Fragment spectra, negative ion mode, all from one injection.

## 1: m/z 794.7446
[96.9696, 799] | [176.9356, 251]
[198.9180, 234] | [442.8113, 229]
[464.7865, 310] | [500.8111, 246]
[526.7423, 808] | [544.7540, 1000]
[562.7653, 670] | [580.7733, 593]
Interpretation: Formula: undetermined. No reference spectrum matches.

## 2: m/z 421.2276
[54.0093, 22] | [78.9586, 35]
[80.9649, 1000] <HO3S-> | [168.8137, 31]
[245.7768, 29] | [366.2186, 36]
[421.2260, 297] <C20H37O7S- (precursor)>
Interpretation: Tentatively Docusate, CCCCC(CC)COC(=O)CC(C(=O)OCC(CC)CCCC)S(=O)(=O)O (C20H38O7S, [M-H]-). Class: Fatty Acyls.
Ranked candidates for C20H38O7S [M-H]-: Docusate, CCCCC(CC)COC(=O)CC(C(=O)OCC(CC)CCCC)S(=O)(=O)O: 55%; 1,4-dioctoxy-1,4-dioxobutane-2-sulfonic acid, CCCCCCCCOC(=O)CC(C(=O)OCCCCCCCC)S(=O)(=O)O: 12%; none of these: 33%

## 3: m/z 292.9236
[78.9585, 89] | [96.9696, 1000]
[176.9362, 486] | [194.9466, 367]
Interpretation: Likely inorganic or metal-containing ion.

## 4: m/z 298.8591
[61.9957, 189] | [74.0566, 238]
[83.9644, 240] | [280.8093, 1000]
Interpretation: Likely inorganic or metal-containing ion.

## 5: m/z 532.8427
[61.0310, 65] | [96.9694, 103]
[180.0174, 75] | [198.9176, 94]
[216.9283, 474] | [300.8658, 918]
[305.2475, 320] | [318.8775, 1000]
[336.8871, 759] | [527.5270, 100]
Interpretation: Likely inorganic or metal-containing ion.

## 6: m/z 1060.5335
[78.9585, 122] <O3P-> | [152.9957, 424] <C3H6O5P->
[281.2482, 265] <C18H33O2-> | [310.1585, 137] <C16H25NO3P->
[337.3116, 478] <C22H41O2-> | [473.3038, 172]
[505.9998, 137] | [755.5541, 136]
[864.5836, 1000] | [962.1027, 129]
Interpretation: Best ion formula, uncertain: C50H84N3O17P2-.

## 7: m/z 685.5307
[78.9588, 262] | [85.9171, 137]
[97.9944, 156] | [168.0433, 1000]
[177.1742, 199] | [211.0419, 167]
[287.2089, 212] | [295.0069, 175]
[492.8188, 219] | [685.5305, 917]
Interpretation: Ion C38H74N2O6P-, likely [M-H]- of C38H75N2O6P; structure open.

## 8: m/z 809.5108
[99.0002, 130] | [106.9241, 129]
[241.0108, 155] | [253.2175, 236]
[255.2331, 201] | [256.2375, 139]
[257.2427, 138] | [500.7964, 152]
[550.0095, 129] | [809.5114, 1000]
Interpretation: Best ion formula, uncertain: C41H76O13P-. The selected precursor is its M+2 isotope peak.

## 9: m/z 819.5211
[60.5143, 92] | [121.2869, 90]
[259.2434, 129] <C19H31-> | [303.2334, 736] <C20H31O2->
[305.2490, 1000] <C20H33O2->
Interpretation: Ion formula C46H76O10P-; adduct and structure open.

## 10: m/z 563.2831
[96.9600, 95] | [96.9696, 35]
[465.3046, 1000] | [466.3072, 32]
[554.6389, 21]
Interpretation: Neutral losses: H3PO4 to 465.3046. Formula candidates: C27H48O8PS- 0.84. If right, neutral C27H49O8PS, [M-H]-. Assuming C27H48O8PS-: fragments: 465.3046 C27H45O4S-, 96.9600 HO4S-. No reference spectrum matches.

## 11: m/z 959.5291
[177.2117, 151] | [241.0118, 146] <C6H10O8P->
[281.2488, 251] <C18H33O2-> | [391.4690, 142]
[861.5535, 1000] <C45H82O13P- loss of H3PO4>
Interpretation: Best ion formula, uncertain: C45H85O17P2-.

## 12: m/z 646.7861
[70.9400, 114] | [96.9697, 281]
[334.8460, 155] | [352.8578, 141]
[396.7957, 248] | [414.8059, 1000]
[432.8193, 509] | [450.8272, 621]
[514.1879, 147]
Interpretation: Likely inorganic or metal-containing ion.

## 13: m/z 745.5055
[78.9588, 195] <O3P-> | [168.0432, 529] <C8H8O4-•>
[253.2176, 336] <C16H29O2-> | [255.2327, 50] <C16H31O2->
[279.2332, 61] <C18H31O2-> | [281.2484, 283] <C18H33O2->
[685.5306, 1000] | [686.5314, 57]
[745.5118, 79] <C40H74O10P- (precursor)>
Interpretation: Ion formula C40H74O10P-; adduct and structure open. Class: Glycerophospholipids.

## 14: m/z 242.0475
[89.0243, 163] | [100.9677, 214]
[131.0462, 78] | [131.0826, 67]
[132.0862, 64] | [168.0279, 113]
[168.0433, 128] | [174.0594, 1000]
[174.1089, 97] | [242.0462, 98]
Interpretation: Formula: undetermined. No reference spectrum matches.

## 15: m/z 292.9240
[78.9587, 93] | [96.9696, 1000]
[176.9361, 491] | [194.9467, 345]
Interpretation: Likely inorganic or metal-containing ion.

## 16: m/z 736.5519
[198.1349, 41] | [227.2020, 1000] <C14H27O2->
[255.2329, 146] <C16H31O2-> | [313.8826, 35]
[676.5309, 265] <C37H75NO7P- loss of C2H4O2> | [727.4410, 39]
Interpretation: Likely the lipid PC O-30:0 (C38H78NO7P, [M+HCOO]-).

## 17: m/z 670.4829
[52.9806, 36] | [52.9832, 43]
[75.9373, 46] | [173.0288, 52]
[279.2319, 74] <C18H31O2-> | [307.2646, 1000] <C20H35O2->
[653.4867, 70]
Interpretation: A weak lead: PE O-32:3, C37H70NO7P, [M-H]-.

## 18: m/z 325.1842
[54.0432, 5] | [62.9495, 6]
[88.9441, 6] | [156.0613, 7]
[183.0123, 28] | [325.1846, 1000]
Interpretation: Formula candidates: C18H29O3S- 0.13. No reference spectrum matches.

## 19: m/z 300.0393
[78.9588, 636] | [96.9600, 293] <HO4S->
[96.9696, 159] | [100.0400, 15]
[138.9707, 203] <C2H3O5S-> | [180.9812, 56] <C4H5O6S->
[198.9919, 565] <C4H7O7S-> | [282.0294, 31] <C8H12NO8S- loss of H2O>
[300.0405, 1000] <C8H14NO9S- (precursor)>
Interpretation: Ion C8H14NO9S-, likely [M-H]- of C8H15NO9S; structure open. Class: Organooxygen compounds.
Ranked candidates for C8H15NO9S [M-H]-: N-Acetylglucosamine 6-sulfate, CC(=O)NC1C(O)OC(COS(=O)(=O)O)C(O)C1O: 43%; N-acetyl-d-galactosamine 4-sulfate, CC(=O)NC(C=O)C(O)C(OS(=O)(=O)O)C(O)CO: 7%; CC(=O)NC1C(O)OC(CO)C(OS(=O)(=O)O)C1O: 7%; none of these: 43%

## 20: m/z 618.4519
[51.0423, 35] | [102.9944, 47]
[210.6489, 43] | [253.6186, 50]
[255.2329, 1000] <C16H31O2->
Interpretation: Best ion formula, uncertain: C33H65NO7P-. Class: Glycerophospholipids.

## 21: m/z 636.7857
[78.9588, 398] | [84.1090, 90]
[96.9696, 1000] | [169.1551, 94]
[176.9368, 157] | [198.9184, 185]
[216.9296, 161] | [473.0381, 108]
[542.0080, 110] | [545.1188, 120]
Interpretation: Likely inorganic or metal-containing ion.

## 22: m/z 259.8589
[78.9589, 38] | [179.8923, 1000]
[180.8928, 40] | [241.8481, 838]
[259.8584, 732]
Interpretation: Likely inorganic or metal-containing ion.

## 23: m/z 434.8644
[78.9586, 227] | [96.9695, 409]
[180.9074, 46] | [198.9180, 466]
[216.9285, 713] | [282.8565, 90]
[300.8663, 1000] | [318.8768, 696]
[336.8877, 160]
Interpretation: Likely inorganic or metal-containing ion.

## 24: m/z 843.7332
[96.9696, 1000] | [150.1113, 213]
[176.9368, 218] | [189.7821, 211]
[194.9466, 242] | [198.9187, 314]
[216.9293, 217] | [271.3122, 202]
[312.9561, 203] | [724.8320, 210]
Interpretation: Formula: undetermined. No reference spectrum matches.

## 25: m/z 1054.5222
[78.9587, 246] <O3P-> | [96.9698, 1000] <H2O4P->
[176.9361, 197] | [311.9593, 125]
[340.8370, 132]
Interpretation: Tentatively CCC=CCC=CCC=CCC=CC=CC(O)CC=CCCC(=O)OCC(COP(=O)(O)OP(=O)(O)OCC1OC(n2ccc(N)nc2=O)C(O)C1O)OC(=O)CCCCCCCCCCCCC(C)CC or a related isomer (C51H83N3O16P2, [M-H]-).

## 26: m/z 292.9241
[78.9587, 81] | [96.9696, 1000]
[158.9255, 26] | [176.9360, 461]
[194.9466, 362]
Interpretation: Likely inorganic or metal-containing ion.

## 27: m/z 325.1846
[51.0744, 5] | [183.0123, 33] <C8H7O3S->
[267.2748, 7] | [291.6891, 8]
[325.1846, 1000] <C18H29O3S- (precursor)>
Interpretation: Best ion formula, uncertain: C18H29O3S-.
Ranked candidates for C18H30O3S [M-H]-: Dodecylbenzenesulfonic acid, CCCCCCCCCCCCc1ccc(S(=O)(=O)O)cc1: 30%; none of these: 70%

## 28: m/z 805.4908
[145.9718, 136] | [152.9959, 476] <C3H6O5P->
[253.2177, 548] <C16H29O2-> | [255.2334, 1000] <C16H31O2->
[391.2231, 403] | [544.0779, 146]
[698.7340, 134] | [708.6476, 138]
[800.1375, 142] | [805.4823, 439] <C41H74O13P- (precursor)>
Interpretation: Best ion formula, uncertain: C41H74O13P-.

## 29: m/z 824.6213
[128.1052, 67] | [244.8004, 61]
[305.2499, 1000] <C20H33O2-> | [339.3268, 379] <C22H43O2->
[444.9531, 69]
Interpretation: Likely the lipid PE 42:3 (C47H88NO8P, [M-H]-).

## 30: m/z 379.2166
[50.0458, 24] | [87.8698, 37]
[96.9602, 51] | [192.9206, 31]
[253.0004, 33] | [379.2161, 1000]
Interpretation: Best ion formula, uncertain: C18H35O6S-.

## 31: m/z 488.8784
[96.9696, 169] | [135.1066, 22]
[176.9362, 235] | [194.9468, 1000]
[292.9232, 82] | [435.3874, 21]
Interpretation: Likely inorganic or metal-containing ion.

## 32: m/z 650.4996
[53.0027, 27] | [68.9953, 308] <CF3->
[71.0070, 30] | [112.9857, 1000] <C2F3O2->
[117.8735, 42] | [141.1837, 40]
[190.9939, 34] | [407.0162, 42]
[496.6827, 37] | [634.7266, 34]
Interpretation: A weak lead: Cer 34:1;O2, C34H67NO3, [M+CF3COO]-. This ion alone may not settle the call.

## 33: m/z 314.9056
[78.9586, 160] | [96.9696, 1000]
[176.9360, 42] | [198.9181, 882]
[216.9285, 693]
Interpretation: Likely inorganic or metal-containing ion.

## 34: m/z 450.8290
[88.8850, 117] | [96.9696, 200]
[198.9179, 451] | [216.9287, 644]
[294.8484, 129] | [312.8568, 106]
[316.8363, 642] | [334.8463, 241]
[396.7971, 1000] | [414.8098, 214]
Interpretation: Likely inorganic or metal-containing ion.

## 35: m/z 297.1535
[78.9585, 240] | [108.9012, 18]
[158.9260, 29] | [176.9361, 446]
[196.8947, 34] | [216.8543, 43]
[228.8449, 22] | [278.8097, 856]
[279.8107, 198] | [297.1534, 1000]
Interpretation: Likely inorganic or metal-containing ion.

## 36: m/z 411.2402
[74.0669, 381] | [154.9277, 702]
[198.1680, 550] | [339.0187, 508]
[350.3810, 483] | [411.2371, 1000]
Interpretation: Best ion formula, uncertain: C22H35O7-. Some main peaks are unassigned, so the spectrum may be mixed.

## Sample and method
Sample origin: Homo sapiens
MS platform: Thermo Q Exactive Orbitrap
Extract: butanol-methanol (1:1)
Strain: LNCaP AI
Method: negative polarity, reversed-phase C18
Material: LNCaP AI cells
This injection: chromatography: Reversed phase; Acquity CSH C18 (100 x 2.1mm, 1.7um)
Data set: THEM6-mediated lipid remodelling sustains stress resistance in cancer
